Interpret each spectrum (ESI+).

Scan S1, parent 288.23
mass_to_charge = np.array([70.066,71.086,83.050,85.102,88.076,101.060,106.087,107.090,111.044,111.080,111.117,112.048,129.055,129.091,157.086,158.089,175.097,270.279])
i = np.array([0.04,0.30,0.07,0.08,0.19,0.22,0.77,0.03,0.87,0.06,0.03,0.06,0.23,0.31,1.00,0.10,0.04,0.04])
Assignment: Small ions: 129.091 C7H13O2+, 129.055 C6H9O3+, 106.087 C4H12NO2+, 101.060 C5H9O2+, 88.076 C4H10NO+, 85.102 C6H13+, 83.050 C5H7O+, 71.086 C5H11+. No confident formula. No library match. Eluted at 24.3 min.

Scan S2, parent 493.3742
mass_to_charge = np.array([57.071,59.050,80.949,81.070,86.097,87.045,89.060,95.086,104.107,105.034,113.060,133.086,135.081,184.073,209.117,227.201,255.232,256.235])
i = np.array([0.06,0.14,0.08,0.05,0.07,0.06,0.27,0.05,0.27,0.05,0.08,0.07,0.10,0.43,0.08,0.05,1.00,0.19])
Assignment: Small ions: 135.081 C9H11O+, 113.060 C6H9O2+, 104.107 C5H14NO+, 89.060 C4H9O2+, 87.045 C4H7O2+, 86.097 C5H12N+, 59.050 C3H7O+. No confident formula. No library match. Eluted at 24.3 min.

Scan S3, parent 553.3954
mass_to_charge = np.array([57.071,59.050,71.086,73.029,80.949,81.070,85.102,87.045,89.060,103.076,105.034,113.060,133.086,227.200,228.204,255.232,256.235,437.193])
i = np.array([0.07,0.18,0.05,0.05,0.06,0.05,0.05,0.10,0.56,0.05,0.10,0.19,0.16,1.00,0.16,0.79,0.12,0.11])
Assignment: Small ions: 113.060 C6H9O2+, 89.060 C4H9O2+, 87.045 C4H7O2+, 73.029 C3H5O2+, 71.086 C5H11+, 59.050 C3H7O+. No confident formula. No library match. Eluted at 24.3 min.

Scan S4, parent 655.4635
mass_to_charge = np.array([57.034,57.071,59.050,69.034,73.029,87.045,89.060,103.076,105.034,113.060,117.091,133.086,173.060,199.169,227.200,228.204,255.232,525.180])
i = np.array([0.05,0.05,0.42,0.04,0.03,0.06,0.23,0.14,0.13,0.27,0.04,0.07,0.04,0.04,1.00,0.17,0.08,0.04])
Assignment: Small ions: 113.060 C6H9O2+, 103.076 C5H11O2+, 89.060 C4H9O2+, 87.045 C4H7O2+, 59.050 C3H7O+. No confident formula. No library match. Eluted at 24.3 min.

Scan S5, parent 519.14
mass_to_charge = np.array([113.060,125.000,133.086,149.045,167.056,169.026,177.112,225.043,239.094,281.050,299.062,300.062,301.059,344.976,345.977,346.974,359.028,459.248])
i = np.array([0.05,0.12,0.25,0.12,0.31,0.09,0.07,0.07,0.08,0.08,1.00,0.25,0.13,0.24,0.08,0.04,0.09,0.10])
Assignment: Likely siloxane background ion. Confidence 0.95. Eluted at 24.3 min.

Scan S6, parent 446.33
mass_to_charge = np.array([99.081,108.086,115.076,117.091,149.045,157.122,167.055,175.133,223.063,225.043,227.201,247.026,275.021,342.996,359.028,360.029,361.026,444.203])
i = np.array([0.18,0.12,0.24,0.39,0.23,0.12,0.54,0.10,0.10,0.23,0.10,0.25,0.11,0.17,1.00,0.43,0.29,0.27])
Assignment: Small ions: 117.091 C6H13O2+, 115.076 C6H11O2+, 99.081 C6H11O+. No confident formula. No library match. Eluted at 24.4 min.

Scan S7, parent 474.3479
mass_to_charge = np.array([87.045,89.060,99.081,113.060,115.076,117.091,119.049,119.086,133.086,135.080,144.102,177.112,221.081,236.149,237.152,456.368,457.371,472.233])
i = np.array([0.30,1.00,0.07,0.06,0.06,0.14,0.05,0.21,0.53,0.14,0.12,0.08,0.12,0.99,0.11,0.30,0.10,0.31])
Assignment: Small ions: 119.086 C9H11+, 117.091 C6H13O2+, 115.076 C6H11O2+, 113.060 C6H9O2+, 99.081 C6H11O+, 89.060 C4H9O2+, 87.045 C4H7O2+. No confident formula. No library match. Eluted at 24.4 min.

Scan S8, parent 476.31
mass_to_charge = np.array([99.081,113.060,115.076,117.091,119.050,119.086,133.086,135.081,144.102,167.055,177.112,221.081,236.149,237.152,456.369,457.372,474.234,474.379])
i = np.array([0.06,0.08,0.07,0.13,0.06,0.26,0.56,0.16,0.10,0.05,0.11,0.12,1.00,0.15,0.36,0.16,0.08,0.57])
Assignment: Small ions: 119.086 C9H11+, 117.091 C6H13O2+, 115.076 C6H11O2+, 113.060 C6H9O2+, 99.081 C6H11O+. No confident formula. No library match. Eluted at 24.4 min.

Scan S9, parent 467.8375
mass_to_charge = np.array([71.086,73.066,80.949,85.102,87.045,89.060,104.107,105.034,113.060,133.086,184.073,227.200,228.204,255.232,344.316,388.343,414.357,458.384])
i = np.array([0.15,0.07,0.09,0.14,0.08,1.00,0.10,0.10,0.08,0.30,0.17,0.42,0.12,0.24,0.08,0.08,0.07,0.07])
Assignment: Small ions: 113.060 C6H9O2+, 104.107 C5H14NO+, 89.060 C4H9O2+, 87.045 C4H7O2+, 85.102 C6H13+, 73.066 C4H9O+, 71.086 C5H11+. No confident formula. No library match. Eluted at 24.4 min.

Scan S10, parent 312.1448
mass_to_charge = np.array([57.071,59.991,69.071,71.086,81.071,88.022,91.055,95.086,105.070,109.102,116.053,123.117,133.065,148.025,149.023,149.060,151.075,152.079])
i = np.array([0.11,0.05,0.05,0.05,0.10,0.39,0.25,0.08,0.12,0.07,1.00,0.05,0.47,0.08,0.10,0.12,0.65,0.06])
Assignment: Small ions: 123.117 C9H15+, 109.102 C8H13+, 105.070 C8H9+, 95.086 C7H11+, 91.055 C7H7+, 81.071 C6H9+, 71.086 C5H11+, 69.071 C5H9+, 57.071 C4H9+. No confident formula. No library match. Eluted at 24.4 min.

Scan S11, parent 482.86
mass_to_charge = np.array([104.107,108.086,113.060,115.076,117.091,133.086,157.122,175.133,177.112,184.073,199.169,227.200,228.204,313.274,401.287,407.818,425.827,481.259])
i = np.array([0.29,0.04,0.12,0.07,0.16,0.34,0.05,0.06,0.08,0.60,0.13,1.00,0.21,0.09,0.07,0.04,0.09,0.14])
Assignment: Small ions: 117.091 C6H13O2+, 115.076 C6H11O2+, 113.060 C6H9O2+, 104.107 C5H14NO+. No confident formula. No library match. Eluted at 24.4 min.

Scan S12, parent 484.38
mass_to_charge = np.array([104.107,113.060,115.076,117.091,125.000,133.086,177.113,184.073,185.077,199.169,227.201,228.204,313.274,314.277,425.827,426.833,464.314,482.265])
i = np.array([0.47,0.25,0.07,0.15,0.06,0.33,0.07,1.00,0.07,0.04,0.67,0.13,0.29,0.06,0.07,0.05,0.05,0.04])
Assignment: Small ions: 117.091 C6H13O2+, 115.076 C6H11O2+, 113.060 C6H9O2+, 104.107 C5H14NO+. No confident formula. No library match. Eluted at 24.4 min.

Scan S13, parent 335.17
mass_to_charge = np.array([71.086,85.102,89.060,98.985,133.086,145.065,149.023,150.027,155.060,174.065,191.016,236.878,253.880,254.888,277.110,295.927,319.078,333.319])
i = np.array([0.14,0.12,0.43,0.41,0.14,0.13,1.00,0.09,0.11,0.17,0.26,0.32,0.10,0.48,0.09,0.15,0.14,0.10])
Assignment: Small ions: 89.060 C4H9O2+, 85.102 C6H13+, 71.086 C5H11+. No confident formula. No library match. Eluted at 24.4 min.

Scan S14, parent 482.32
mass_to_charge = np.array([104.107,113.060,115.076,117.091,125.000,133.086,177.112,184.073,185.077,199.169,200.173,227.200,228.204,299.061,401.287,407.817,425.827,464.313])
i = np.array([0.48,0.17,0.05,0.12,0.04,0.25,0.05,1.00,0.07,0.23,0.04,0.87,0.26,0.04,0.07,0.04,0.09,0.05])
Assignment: Small ions: 117.091 C6H13O2+, 115.076 C6H11O2+, 113.060 C6H9O2+, 104.107 C5H14NO+. No confident formula. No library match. Eluted at 24.4 min.

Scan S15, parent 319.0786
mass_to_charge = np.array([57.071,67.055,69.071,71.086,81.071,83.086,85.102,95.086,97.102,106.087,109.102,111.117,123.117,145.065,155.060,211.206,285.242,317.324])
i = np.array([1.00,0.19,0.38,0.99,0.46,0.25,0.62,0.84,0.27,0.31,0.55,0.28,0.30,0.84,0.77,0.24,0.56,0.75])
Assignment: Small ions: 111.117 C8H15+, 109.102 C8H13+, 106.087 C4H12NO2+, 97.102 C7H13+, 95.086 C7H11+, 85.102 C6H13+, 83.086 C6H11+, 81.071 C6H9+, 71.086 C5H11+, 69.071 C5H9+, 67.055 C5H7+. No confident formula. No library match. Eluted at 24.4 min.

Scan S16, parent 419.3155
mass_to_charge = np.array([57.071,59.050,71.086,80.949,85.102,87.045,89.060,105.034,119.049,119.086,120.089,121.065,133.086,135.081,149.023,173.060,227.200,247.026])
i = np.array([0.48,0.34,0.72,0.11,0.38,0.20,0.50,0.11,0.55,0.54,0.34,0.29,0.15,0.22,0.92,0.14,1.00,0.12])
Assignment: Small ions: 135.081 C9H11O+, 121.065 C8H9O+, 119.086 C9H11+, 89.060 C4H9O2+, 87.045 C4H7O2+, 85.102 C6H13+, 71.086 C5H11+, 59.050 C3H7O+. No confident formula. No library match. Eluted at 24.4 min.

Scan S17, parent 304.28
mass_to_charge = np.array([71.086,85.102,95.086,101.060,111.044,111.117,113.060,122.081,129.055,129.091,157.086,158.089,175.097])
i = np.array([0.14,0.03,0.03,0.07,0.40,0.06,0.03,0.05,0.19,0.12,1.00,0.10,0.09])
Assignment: Small ions: 101.060 C5H9O2+, 71.086 C5H11+. No confident formula. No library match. Eluted at 24.5 min.

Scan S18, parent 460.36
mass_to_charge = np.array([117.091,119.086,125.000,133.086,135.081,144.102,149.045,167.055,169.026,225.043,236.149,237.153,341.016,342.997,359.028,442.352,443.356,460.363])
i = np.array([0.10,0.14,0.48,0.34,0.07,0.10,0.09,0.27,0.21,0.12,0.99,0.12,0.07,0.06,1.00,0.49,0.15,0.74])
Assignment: Small ions: 135.081 C9H11O+, 119.086 C9H11+, 117.091 C6H13O2+. No confident formula. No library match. Eluted at 24.5 min.

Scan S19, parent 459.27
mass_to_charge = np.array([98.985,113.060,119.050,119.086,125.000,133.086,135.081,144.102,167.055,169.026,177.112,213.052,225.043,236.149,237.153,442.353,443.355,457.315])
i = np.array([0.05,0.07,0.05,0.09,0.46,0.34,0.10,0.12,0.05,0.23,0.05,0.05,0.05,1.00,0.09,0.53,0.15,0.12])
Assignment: Small ions: 119.086 C9H11+, 113.060 C6H9O2+. No confident formula. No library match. Eluted at 24.5 min.

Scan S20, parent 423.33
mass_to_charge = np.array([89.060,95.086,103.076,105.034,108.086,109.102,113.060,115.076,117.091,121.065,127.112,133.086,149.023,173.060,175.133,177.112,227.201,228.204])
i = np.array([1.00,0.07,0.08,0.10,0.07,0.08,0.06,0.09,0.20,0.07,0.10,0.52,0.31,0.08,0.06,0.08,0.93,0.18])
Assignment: Small ions: 127.112 C8H15O+, 121.065 C8H9O+, 117.091 C6H13O2+, 115.076 C6H11O2+, 113.060 C6H9O2+, 109.102 C8H13+, 103.076 C5H11O2+, 95.086 C7H11+, 89.060 C4H9O2+. No confident formula. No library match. Eluted at 24.5 min.

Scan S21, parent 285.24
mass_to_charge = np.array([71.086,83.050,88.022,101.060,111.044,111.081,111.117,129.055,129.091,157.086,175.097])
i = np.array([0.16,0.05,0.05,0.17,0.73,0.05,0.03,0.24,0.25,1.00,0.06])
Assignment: Small ions: 83.050 C5H7O+, 71.086 C5H11+. No confident formula. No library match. Eluted at 24.5 min.

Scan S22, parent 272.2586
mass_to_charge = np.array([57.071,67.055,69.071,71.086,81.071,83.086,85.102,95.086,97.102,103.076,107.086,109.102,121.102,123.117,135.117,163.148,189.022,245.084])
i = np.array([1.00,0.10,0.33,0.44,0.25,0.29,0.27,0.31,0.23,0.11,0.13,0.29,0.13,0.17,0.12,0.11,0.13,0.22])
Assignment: Small ions: 103.076 C5H11O2+, 97.102 C7H13+, 85.102 C6H13+, 83.086 C6H11+, 71.086 C5H11+, 69.071 C5H9+, 67.055 C5H7+. No confident formula. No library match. Eluted at 24.5 min.

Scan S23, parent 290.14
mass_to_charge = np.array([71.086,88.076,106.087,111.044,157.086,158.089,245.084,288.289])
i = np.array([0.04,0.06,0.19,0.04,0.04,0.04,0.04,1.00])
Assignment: Small ions: 106.087 C4H12NO2+, 88.076 C4H10NO+. No confident formula. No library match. Eluted at 24.5 min.

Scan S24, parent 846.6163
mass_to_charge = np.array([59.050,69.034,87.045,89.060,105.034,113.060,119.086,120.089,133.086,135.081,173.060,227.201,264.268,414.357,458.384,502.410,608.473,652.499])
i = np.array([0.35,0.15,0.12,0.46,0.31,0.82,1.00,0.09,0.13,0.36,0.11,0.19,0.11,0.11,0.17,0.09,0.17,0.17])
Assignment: Small ions: 119.086 C9H11+, 113.060 C6H9O2+, 89.060 C4H9O2+, 87.045 C4H7O2+, 69.034 C4H5O+. No confident formula. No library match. Eluted at 24.5 min.

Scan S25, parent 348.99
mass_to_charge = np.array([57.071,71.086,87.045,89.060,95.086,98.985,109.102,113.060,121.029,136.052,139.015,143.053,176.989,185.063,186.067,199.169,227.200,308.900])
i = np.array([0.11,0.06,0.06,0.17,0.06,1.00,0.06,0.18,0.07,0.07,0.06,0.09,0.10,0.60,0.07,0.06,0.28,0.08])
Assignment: Small ions: 113.060 C6H9O2+, 109.102 C8H13+, 95.086 C7H11+, 89.060 C4H9O2+, 87.045 C4H7O2+, 71.086 C5H11+. No confident formula. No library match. Eluted at 24.5 min.

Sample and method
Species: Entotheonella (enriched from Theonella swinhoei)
Acquired on: Q Exactive
Data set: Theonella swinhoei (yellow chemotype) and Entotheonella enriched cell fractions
